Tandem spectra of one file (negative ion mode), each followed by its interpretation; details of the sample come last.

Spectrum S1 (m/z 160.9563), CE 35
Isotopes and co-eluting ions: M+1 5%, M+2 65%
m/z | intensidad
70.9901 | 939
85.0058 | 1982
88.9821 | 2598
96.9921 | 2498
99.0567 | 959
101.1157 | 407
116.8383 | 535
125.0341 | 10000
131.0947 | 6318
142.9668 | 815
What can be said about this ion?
Composition C6H3Cl2O-; not identified further. May be an in-source fragment. Much of the strong signal is not assigned to this ion. RT 146 s.

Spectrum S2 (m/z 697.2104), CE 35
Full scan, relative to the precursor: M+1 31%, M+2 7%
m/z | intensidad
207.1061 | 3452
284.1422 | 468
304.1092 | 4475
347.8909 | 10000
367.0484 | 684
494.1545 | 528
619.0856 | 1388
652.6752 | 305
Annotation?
Ion formula probably C32H37N6O8S2-. This ion alone may not settle the call. Much of the strong signal is not assigned to this ion. RT 139 s.

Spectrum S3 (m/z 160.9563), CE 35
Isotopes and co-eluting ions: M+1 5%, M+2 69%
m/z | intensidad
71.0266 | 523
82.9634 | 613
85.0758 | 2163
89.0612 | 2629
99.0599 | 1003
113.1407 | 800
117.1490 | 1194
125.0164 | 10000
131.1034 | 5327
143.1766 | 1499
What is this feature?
Ion formula probably C6H3Cl2O-. May be an in-source fragment. Much of the strong signal is not assigned to this ion. RT 142 s.

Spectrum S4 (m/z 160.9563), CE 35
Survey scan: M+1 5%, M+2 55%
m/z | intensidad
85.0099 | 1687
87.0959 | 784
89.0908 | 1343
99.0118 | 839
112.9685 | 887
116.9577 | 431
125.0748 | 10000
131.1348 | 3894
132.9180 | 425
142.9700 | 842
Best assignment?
Ion formula probably C6H3Cl2O-. May be an in-source fragment. Much of the strong signal is not assigned to this ion. RT 144 s.

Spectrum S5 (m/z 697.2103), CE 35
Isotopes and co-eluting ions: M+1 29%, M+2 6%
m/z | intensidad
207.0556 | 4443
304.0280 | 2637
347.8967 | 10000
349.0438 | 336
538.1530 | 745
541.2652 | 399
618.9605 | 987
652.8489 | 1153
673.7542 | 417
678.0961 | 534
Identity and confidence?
Ion formula probably C32H37N6O8S2-. Much of the strong signal is not assigned to this ion. RT 144 s.

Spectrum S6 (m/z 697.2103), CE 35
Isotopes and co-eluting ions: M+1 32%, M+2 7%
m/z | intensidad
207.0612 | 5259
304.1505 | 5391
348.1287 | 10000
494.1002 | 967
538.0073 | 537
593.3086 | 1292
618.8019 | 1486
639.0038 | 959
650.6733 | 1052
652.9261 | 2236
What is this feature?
Likely Ampicillin, CC1(C)SC2C(NC(=O)C(N)c3ccccc3)C(=O)N2C1C(=O)O or a close isomer (C16H19N3O4S, [2M-H]-). This ion alone may not settle the call. Estimated probability 0.71. RT 142 s.

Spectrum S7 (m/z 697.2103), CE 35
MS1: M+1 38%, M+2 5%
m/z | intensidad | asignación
207.1743 | 4250 | C14H23O-
293.1322 | 432 | 
304.1790 | 4719 | 
347.8034 | 10000 | 
506.5458 | 471 | 
540.7903 | 407 | 
581.6332 | 303 | 
593.0961 | 1726 | 
619.0256 | 555 | 
652.8815 | 732 | 
Which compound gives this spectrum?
Ion formula probably C32H37N6O8S2-. This ion alone may not settle the call. Estimated probability 0.70. RT 140 s.

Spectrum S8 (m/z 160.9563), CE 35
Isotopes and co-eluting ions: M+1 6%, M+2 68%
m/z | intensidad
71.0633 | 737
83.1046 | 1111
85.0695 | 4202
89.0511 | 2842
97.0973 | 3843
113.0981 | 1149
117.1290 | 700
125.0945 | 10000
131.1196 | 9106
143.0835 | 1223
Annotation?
Ion formula probably C6H3Cl2O-. May be an in-source fragment. Much of the strong signal is not assigned to this ion. RT 140 s.

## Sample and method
Listed for the study as a whole: Jatropha curcas, blank sample
Instrument: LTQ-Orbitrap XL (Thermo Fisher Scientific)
Run details: organism: Jatropha curcas; isolate: KDRI2022_SE15_JC0002; dev stage: stage 2; tissue: fruit
Dataset: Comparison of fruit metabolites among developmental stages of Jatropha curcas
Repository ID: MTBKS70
